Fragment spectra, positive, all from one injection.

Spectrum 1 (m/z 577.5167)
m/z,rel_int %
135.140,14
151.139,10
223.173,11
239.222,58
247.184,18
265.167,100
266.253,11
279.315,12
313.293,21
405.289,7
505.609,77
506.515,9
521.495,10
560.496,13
Ion formula C37H69O4+; adduct and structure open. A better scan would help confirm this. It comes off at 60.9 min.

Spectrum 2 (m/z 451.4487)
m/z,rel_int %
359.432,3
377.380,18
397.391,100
Tentative composition C30H59O2+. Another ion of the same compound would help confirm this. Some main peaks are unassigned, so the spectrum may be mixed. It comes off at 60.9 min.

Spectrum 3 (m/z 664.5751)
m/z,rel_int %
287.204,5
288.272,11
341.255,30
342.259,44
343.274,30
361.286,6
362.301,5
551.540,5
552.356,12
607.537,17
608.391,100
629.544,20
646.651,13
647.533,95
Tentative composition C41H76NO5+. What was isolated is the M+2 isotope of that ion. It comes off at 61.4 min.

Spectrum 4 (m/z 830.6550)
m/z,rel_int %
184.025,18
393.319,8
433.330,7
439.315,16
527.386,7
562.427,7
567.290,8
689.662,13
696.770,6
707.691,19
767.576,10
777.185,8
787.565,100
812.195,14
Tentative composition C47H93NO8P+. A better scan would help confirm this. It comes off at 61.5 min.

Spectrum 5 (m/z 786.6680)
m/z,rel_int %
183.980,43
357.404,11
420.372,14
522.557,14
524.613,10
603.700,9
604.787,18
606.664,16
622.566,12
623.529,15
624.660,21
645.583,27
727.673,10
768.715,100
Tentative composition C46H90NO8+. What was isolated is the M+2 isotope of that ion. It comes off at 61.0 min.

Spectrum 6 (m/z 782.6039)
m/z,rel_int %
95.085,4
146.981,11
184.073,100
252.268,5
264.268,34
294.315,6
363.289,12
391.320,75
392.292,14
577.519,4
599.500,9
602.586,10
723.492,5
Tentative composition C45H85NO7P+. It comes off at 61.3 min.
Annotated peaks: 95.085 = C7H11+; 184.073 = C5H15NO4P+; 252.268 = C17H34N+; 264.268 = C18H34N+; 294.315 = C20H40N+; 363.289 = C23H39O3+; 391.320 = C25H43O3+; 392.292 = C20H43NO4P+; 577.519 = C37H69O4+; 599.500 = C39H67O4+; 602.586 = C40H76NO2+

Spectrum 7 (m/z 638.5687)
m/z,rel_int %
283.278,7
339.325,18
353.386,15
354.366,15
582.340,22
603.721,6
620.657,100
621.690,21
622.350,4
Tentative composition C39H76NO5+. Some main peaks are unassigned, so the spectrum may be mixed. It comes off at 61.3 min.

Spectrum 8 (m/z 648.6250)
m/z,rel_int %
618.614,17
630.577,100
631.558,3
Tentative composition C42H82NO3+. A better scan would help confirm this. Some main peaks are unassigned, so the spectrum may be mixed. It comes off at 61.0 min.

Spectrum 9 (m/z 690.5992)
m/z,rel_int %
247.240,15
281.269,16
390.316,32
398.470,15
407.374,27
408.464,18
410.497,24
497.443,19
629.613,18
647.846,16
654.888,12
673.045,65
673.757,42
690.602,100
Tentative composition C43H80NO5+. A better scan would help confirm this. It comes off at 61.4 min.

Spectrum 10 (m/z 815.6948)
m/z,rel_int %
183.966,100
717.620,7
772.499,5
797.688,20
Tentative composition C47H96N2O6P+. It comes off at 61.0 min.

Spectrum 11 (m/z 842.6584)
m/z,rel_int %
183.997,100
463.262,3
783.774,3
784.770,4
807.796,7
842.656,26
Ion formula C48H93NO8P+; adduct and structure open. A better scan would help confirm this. Some main peaks are unassigned, so the spectrum may be mixed. It comes off at 61.1 min.

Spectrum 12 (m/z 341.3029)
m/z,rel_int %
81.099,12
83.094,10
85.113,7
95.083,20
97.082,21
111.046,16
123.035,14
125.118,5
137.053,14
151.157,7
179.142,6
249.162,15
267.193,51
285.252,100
Tentative composition C21H41O3+. A better scan would help confirm this. Some main peaks are unassigned, so the spectrum may be mixed. It comes off at 61.4 min.

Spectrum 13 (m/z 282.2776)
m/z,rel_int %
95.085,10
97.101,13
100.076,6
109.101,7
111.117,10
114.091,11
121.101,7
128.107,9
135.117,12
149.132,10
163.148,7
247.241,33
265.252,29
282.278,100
A weak lead: FA 18:1 amide, C18H35NO, [M+H]+. It comes off at 61.3 min.
Annotated peaks: 95.085 = C7H11+; 97.101 = C7H13+; 100.076 = C5H10NO+; 109.101 = C8H13+; 111.117 = C8H15+; 114.091 = C6H12NO+; 121.101 = C9H13+; 128.107 = C7H14NO+; 135.117 = C10H15+; 149.132 = C11H17+; 247.241 = C18H31+ (H2O + NH3 lost); 265.252 = C18H33O+ (NH3 lost); 282.278 = precursor

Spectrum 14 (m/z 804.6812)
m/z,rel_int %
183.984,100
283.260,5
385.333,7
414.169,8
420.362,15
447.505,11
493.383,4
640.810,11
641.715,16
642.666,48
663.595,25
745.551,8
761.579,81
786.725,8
Tentative composition C46H95NO7P+. A better scan would help confirm this. Some main peaks are unassigned, so the spectrum may be mixed. It comes off at 61.1 min.

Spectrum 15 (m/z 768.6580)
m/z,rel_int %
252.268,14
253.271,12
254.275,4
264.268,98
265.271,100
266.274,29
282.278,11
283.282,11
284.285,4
Tentative composition C46H88NO7+. What was isolated is the M+2 isotope of that ion. It comes off at 61.1 min.

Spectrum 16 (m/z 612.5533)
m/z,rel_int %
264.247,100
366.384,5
Tentative composition C37H74NO5+. It comes off at 60.8 min.

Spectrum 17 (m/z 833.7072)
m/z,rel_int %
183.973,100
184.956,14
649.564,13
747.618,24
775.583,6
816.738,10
Tentative composition C47H98N2O7P+. A better scan would help confirm this. It comes off at 61.2 min.

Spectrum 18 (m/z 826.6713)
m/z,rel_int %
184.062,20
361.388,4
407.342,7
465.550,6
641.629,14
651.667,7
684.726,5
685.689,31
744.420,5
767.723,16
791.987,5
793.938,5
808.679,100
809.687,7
Tentative composition C48H92NO9+. A better scan would help confirm this. It comes off at 61.0 min.

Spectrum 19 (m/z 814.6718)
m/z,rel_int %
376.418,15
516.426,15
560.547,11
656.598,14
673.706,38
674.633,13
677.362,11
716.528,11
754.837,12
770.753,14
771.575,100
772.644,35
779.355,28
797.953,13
Tentative composition C47H92NO9+. Another ion of the same compound would help confirm this. It comes off at 61.4 min.

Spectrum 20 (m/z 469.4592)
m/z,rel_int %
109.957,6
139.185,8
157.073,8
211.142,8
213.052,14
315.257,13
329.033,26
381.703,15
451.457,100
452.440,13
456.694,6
Tentative composition C30H61O3+. A better scan would help confirm this. It comes off at 60.9 min.

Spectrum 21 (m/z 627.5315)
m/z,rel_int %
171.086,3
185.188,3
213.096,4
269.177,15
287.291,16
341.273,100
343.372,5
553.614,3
Ion formula C41H71O4+; adduct and structure open. A better scan would help confirm this. Some main peaks are unassigned, so the spectrum may be mixed. It comes off at 61.4 min.

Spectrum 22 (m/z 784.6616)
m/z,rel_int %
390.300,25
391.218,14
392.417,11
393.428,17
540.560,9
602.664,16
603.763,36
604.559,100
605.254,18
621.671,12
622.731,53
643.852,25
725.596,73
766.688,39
A weak lead: HexCer 40:0;O3, C46H91NO9, [M+H-H2O]+. It comes off at 60.9 min.

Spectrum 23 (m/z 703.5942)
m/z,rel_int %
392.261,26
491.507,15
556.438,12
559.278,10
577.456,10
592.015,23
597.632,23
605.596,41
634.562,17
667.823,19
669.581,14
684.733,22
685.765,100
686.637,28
Tentative composition C43H79N2O5+. Another ion of the same compound would help confirm this. It comes off at 61.4 min.

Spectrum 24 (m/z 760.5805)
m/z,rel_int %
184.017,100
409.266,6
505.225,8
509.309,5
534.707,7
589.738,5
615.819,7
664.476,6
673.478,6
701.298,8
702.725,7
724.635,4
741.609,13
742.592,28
Ion formula C42H83NO8P+; adduct and structure open. A better scan would help confirm this. It comes off at 61.5 min.

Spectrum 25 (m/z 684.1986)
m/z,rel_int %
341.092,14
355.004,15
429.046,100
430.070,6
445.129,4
Likely siloxane background ion. A better scan would help confirm this. It comes off at 61.0 min.

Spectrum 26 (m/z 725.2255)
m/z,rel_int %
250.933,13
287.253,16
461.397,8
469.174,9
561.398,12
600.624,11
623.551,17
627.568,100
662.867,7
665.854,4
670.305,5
Tentative composition C33H41O18+. A better scan would help confirm this. Some main peaks are unassigned, so the spectrum may be mixed. It comes off at 61.1 min.

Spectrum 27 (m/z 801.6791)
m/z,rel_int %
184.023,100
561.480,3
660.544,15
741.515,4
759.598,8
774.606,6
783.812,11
Ion formula C46H94N2O6P+; adduct and structure open. A better scan would help confirm this. It comes off at 61.3 min.

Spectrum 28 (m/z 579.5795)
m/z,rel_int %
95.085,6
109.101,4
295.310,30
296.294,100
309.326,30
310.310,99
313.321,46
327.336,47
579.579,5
[M+H]+ of C37H74N2O2; probably N-[2-(heptadecanoylamino)ethyl]octadecanamide, CCCCCCCCCCCCCCCCCC(=O)NCCNC(=O)CCCCCCCCCCCCCCCC or a near isomer. Class: Fatty Acyls. It comes off at 60.9 min.
Structure candidates for C37H74N2O2 [M+H]+, most likely first: N-[2-(heptadecanoylamino)ethyl]octadecanamide, CCCCCCCCCCCCCCCCCC(=O)NCCNC(=O)CCCCCCCCCCCCCCCC: 74%; not listed: 26%
Annotated peaks: 95.085 = C7H11+; 295.310 = C19H39N2+; 296.294 = C19H38NO+; 309.326 = C20H41N2+; 310.310 = C20H40NO+; 313.321 = C19H41N2O+; 327.336 = C20H43N2O+; 579.579 = precursor

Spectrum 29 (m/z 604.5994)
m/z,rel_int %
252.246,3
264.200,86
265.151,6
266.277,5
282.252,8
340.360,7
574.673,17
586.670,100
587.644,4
Ion formula C40H78NO2+; adduct and structure open. A better scan would help confirm this. Some main peaks are unassigned, so the spectrum may be mixed. It comes off at 61.0 min.

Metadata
Organism or sample type: Mus musculus
Mass spectrometer: LTQ Orbitrap Velos
Method: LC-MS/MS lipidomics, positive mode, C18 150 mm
Extract: MPLEx chloroform/methanol, lipid phase
Strain: C57BL/6J
Time: 6 days
Material: brain cortex
Treatment: mock (PBS)
Dataset: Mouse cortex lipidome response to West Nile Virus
Keywords: omics, lipidomics, WNV
Accession: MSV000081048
